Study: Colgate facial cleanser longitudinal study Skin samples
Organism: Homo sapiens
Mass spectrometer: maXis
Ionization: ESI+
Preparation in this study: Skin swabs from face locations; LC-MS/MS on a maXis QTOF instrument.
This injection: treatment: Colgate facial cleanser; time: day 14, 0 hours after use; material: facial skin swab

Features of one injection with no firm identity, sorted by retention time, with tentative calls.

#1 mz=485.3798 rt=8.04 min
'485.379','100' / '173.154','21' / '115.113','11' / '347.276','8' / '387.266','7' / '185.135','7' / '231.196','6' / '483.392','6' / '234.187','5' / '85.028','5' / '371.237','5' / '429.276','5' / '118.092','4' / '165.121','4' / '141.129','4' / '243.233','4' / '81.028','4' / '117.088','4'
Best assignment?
Ion formula probably C26H54NaO6+. This ion alone may not settle the call.

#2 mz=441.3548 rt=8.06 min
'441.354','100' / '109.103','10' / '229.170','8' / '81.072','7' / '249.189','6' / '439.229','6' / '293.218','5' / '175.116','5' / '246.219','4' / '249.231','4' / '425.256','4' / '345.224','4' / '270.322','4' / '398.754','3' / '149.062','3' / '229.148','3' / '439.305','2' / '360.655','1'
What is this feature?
Ion formula probably C24H50NaO5+. This ion alone may not settle the call.

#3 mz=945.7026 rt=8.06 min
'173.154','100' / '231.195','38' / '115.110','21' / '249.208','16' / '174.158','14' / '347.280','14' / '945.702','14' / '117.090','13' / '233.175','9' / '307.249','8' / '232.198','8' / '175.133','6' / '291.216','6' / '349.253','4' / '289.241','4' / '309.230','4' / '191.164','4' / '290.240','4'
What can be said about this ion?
Ion formula probably C49H101O16+. Class: Organooxygen compounds. (p = 0.53).
Possible structures for C49H100O16 [M+H]+ (probability): CCCCOC(C)COC(C)COC(C)COC(C)COC(C)COC(C)COC(C)COC(C)COC(C)COC(C)COC(C)COC(C)COC(C)COC(C)COC(C)CO, p=11%; CCCCOCC(C)OCC(C)OCC(C)OCC(C)OCC(C)OCC(C)OCC(C)OCC(C)OCC(C)OCC(C)OCC(C)OCC(C)OCC(C)OCC(C)OCC(C)O (in silico), p=7%; CC(C)COC(C)COC(C)COC(C)COC(C)COC(C)COC(C)COC(C)COC(C)COC(C)COC(C)COC(C)COC(C)COC(C)COC(C)COC(C)CO, p=6%; not listed, p=76%
Peaks: 115.110 C7H15O+; 117.090 C6H13O2+; 173.154 C10H21O2+; 175.133 C9H19O3+; 231.195 C13H27O3+; 233.175 C12H25O4+; 249.208 C13H29O4+; 291.216 C15H31O5+; 307.249 C16H35O5+; 347.280 C19H39O5+; 349.253 C25H33O+; 945.702 C49H101O16+ precursor

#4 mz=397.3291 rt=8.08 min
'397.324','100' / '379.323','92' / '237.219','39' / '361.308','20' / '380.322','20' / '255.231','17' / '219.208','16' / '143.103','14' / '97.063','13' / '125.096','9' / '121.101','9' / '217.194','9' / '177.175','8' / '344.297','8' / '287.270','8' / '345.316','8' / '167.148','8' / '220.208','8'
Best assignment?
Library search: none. No confident formula. Mass differences fit 2 H2O to 361.308. Low-mass fragments fit 121.101 C9H13+.

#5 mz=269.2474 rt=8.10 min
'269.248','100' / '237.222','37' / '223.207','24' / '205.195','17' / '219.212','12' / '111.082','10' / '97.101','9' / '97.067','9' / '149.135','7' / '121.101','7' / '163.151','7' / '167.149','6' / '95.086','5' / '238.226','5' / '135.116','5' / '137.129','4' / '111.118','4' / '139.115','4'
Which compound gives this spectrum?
A weak lead: FA 16:1 methyl ester, C17H32O2, [M+H]+. (p = 0.57).
Peaks: 95.086 C7H11+ (loss of C10H22O2); 97.101 C7H13+ (loss of C10H20O2); 111.118 C8H15+ (loss of C9H18O2); 121.101 C9H13+ (loss of C8H20O2); 135.116 C10H15+ (loss of C7H18O2); 205.195 C15H25+ (loss of C2H8O2); 219.212 C16H27+ (loss of CH6O2); 223.207 C15H27O+ (loss of C2H6O); 237.222 C16H29O+ (loss of CH4O); 269.248 C17H33O2+ precursor

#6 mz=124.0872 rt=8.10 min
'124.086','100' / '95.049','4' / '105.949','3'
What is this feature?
Ion formula probably C6H10N3+. A better scan would help confirm this.

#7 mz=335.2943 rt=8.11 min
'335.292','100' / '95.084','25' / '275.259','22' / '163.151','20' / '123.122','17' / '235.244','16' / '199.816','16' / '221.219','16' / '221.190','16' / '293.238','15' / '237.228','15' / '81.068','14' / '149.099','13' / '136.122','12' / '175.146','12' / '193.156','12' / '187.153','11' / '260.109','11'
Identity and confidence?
Ion formula probably C22H39O2+. Some main peaks are unassigned, so the spectrum may be mixed.

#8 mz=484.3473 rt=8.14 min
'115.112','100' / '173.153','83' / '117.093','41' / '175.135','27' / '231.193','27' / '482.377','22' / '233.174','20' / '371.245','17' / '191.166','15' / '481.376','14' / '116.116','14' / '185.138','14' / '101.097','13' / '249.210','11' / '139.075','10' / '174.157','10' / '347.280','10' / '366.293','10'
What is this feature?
Ion formula probably C23H50NO9+. (p = 0.79).
Peaks: 101.097 C6H13O+; 115.112 C7H15O+; 139.075 C8H11O2+; 173.153 C10H21O2+; 233.174 C12H25O4+; 347.280 C19H39O5+ (loss of C4H11NO4); 371.245 C20H35O6+ (loss of C3H15NO3)

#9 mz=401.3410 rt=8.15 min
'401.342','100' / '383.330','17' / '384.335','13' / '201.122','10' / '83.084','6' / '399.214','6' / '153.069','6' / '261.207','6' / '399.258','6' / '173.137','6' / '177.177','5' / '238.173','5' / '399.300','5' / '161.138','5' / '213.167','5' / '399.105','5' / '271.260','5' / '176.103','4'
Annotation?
Composition C27H45O2+; not identified further.

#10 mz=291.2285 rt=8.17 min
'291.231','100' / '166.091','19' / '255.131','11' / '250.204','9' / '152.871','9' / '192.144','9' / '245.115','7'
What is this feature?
Composition C17H32NaO2+; not identified further. This ion alone may not settle the call.

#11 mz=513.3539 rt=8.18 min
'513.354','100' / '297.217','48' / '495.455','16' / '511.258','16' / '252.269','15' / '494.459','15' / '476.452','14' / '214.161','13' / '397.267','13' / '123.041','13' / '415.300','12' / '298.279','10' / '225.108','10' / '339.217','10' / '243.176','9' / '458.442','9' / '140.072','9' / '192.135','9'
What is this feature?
Ion formula probably C32H49O5+. A better scan would help confirm this. Some main peaks are unassigned, so the spectrum may be mixed.

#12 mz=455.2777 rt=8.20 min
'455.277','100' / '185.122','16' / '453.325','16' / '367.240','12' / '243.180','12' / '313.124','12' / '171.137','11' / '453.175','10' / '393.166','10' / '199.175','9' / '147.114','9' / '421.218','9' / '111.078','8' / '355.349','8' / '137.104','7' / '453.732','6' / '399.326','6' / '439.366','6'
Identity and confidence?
Ion formula probably C26H40NaO5+. This ion alone may not settle the call.

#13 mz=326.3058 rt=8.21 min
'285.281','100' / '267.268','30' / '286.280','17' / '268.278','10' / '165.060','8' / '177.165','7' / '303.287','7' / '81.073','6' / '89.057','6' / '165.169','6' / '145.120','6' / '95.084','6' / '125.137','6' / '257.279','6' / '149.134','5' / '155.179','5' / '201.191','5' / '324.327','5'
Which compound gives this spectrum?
Ion formula probably C20H40NO2+.

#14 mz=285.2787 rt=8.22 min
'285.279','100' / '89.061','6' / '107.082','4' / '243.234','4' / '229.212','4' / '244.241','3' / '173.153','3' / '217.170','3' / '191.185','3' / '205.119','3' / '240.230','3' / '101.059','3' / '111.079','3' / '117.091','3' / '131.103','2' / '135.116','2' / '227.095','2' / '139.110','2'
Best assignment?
Ion formula probably C18H37O2+.

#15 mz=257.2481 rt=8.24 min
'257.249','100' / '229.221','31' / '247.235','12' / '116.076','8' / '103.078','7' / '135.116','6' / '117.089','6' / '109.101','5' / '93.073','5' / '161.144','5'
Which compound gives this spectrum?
Ion formula probably C16H33O2+.

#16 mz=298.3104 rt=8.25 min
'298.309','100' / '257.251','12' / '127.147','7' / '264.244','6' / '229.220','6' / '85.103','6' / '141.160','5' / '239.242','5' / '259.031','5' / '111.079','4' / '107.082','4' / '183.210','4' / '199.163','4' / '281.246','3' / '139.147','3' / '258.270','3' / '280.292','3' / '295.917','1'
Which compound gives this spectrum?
Composition C19H40NO+; not identified further.

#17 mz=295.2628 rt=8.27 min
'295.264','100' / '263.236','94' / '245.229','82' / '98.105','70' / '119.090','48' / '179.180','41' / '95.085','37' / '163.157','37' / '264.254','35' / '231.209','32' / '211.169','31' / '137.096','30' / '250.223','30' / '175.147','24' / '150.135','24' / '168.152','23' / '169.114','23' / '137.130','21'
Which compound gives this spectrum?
Likely the lipid FA 18:2 methyl ester (C19H34O2, [M+H]+).

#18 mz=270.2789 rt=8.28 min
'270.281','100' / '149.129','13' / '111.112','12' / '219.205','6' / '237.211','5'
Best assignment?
Ion formula probably C17H36NO+.

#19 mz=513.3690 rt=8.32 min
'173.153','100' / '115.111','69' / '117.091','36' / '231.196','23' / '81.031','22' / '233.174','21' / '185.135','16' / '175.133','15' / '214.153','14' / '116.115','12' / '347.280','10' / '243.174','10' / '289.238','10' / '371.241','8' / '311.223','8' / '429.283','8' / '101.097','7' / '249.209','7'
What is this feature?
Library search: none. Candidate ion formulas, none certain: C31H49N2O4+ (score 0.16, explains 80%).

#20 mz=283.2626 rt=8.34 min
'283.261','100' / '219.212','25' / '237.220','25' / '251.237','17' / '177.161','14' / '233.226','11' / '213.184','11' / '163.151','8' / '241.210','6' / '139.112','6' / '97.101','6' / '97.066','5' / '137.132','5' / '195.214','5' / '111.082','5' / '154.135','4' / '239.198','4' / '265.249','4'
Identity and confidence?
Likely formula C18H34O2 ([M+H]+, ion C18H35O2+). (p = 0.71).
Peaks: 97.101 C7H13+ (loss of C11H22O2); 137.132 C10H17+ (loss of C8H18O2); 139.112 C9H15O+ (loss of C9H20O); 213.184 C13H25O2+ (loss of C5H10); 219.212 C16H27+ (loss of C2H8O2); 233.226 C17H29+ (loss of CH6O2); 237.220 C16H29O+ (loss of C2H6O); 251.237 C17H31O+ (loss of CH4O); 283.261 C18H35O2+ precursor

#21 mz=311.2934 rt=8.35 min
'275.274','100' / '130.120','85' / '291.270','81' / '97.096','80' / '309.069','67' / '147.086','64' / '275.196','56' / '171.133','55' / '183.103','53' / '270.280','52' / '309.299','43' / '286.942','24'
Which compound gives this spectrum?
Ion formula probably C20H39O2+. Some main peaks are unassigned, so the spectrum may be mixed.

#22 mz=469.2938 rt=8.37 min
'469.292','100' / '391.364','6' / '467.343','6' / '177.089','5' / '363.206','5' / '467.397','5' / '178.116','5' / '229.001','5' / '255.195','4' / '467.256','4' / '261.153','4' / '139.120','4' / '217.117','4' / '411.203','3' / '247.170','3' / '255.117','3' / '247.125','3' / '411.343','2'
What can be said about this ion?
Ion formula probably C27H42NaO5+. This ion alone may not settle the call.

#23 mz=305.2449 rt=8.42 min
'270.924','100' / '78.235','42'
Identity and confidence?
Composition C20H33O2+; not identified further. A better scan would help confirm this.

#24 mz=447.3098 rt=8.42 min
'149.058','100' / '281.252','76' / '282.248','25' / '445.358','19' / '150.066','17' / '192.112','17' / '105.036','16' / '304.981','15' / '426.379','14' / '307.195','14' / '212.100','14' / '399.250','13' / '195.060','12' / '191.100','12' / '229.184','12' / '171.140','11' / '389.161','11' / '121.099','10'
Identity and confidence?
Composition C27H43O5+; not identified further. A better scan would help confirm this. Some main peaks are unassigned, so the spectrum may be mixed.

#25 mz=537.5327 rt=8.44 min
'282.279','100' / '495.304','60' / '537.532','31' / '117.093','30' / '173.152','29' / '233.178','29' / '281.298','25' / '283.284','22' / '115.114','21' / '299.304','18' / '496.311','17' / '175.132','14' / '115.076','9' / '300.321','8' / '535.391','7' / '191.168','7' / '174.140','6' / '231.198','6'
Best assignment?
Ion formula probably C34H69N2O2+. A better scan would help confirm this.
